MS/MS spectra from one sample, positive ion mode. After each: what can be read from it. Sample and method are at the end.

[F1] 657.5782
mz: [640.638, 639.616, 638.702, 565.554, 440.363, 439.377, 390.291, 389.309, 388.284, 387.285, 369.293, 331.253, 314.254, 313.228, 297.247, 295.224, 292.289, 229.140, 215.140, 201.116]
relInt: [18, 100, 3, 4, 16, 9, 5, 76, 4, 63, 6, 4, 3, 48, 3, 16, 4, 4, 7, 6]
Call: Ion formula probably C43H77O4+. Some main peaks are unassigned, so the spectrum may be mixed. It comes off at 3443 s.

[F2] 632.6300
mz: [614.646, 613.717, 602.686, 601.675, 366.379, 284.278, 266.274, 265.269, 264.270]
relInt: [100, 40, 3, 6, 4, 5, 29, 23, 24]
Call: Ion formula probably C42H82NO2+. This scan alone may not settle the call. Some main peaks are unassigned, so the spectrum may be mixed. It comes off at 3449 s.

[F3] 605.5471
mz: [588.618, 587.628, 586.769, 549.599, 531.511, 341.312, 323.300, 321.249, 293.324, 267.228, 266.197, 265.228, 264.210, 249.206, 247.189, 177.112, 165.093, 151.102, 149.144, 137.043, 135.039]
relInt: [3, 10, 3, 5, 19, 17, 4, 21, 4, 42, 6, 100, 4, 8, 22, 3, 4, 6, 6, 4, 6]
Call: Ion formula probably C39H73O4+. This scan alone may not settle the call. It comes off at 3454 s.

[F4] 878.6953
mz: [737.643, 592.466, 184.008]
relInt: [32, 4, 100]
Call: Ion formula probably C52H97NO7P+. This scan alone may not settle the call. It comes off at 3457 s.

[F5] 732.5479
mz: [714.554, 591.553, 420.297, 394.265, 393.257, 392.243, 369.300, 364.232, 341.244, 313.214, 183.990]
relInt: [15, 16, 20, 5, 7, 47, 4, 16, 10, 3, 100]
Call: Formula candidates: C38H80NNaO8P+ (score 0.31, explains 90%). It comes off at 3465 s.

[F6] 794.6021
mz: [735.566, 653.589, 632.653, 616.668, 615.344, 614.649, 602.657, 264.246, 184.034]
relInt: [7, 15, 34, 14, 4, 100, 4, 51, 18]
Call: Ion formula probably C46H85NO7P+. Some main peaks are unassigned, so the spectrum may be mixed. It comes off at 3471 s.

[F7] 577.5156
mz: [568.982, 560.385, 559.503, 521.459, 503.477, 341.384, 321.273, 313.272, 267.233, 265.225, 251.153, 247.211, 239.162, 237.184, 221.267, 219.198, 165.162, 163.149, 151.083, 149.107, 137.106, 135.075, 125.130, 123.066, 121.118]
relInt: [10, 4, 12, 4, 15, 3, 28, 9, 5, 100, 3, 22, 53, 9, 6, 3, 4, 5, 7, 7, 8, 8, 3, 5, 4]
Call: Ion formula probably C37H69O4+. This scan alone may not settle the call. It comes off at 3479 s.

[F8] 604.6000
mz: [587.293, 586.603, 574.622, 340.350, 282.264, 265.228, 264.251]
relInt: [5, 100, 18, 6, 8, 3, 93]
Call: Ion formula C40H78NO2+; adduct and structure open. This scan alone may not settle the call. Some main peaks are unassigned, so the spectrum may be mixed. It comes off at 3483 s.

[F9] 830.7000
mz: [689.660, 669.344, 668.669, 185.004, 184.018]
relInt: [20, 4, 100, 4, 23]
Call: Likely formula C48H95NO9 ([M+H]+, ion C48H96NO9+). This scan alone may not settle the call. Estimated probability 0.75. It comes off at 3485 s.
Assigned peaks: m/z 668.669 C46H86NO+ (loss of C2H10O8)

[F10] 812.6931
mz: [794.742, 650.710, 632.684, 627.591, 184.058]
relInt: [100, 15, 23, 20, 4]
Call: Ion formula probably C48H94NO8+. Some main peaks are unassigned, so the spectrum may be mixed. It comes off at 3488 s.

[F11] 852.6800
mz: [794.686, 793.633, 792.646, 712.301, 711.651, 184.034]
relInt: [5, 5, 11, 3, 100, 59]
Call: Probably PC O-42:4, C50H94NO7P, as [M+H]+. This scan alone may not settle the call. Estimated probability 0.75. It comes off at 3488 s.
Assigned peaks: m/z 711.651 C47H85NO3+•

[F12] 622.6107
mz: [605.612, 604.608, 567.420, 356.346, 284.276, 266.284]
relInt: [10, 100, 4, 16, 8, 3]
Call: Ion formula probably C40H80NO3+. This scan alone may not settle the call. It comes off at 3489 s.

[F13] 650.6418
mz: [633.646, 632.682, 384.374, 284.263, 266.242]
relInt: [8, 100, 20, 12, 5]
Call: Ion formula probably C42H84NO3+. This scan alone may not settle the call. It comes off at 3499 s.

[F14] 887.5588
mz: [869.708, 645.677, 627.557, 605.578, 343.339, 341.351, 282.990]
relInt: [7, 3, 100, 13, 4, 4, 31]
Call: Likely formula C45H85O13P ([M+Na]+, ion C45H85NaO13P+). Likely class: Glycerophospholipids. This scan alone may not settle the call. Estimated probability 0.92. It comes off at 3500 s.

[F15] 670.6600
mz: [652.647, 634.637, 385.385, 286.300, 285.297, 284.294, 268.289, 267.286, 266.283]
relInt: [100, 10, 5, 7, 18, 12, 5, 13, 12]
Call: Formula candidates: C42H89NO2P+ (score 0.10, explains 53%). It comes off at 3506 s.

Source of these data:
Source: Homo sapiens
MS platform: LTQ Orbitrap Velos
Preparation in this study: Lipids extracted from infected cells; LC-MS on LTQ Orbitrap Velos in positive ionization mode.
Material: cells
Time: 60 h post-infection
Strain: 2B4
Dose: MOI 5
Treatment: icSARS-CoV delta ORF6 mutant infection
Method: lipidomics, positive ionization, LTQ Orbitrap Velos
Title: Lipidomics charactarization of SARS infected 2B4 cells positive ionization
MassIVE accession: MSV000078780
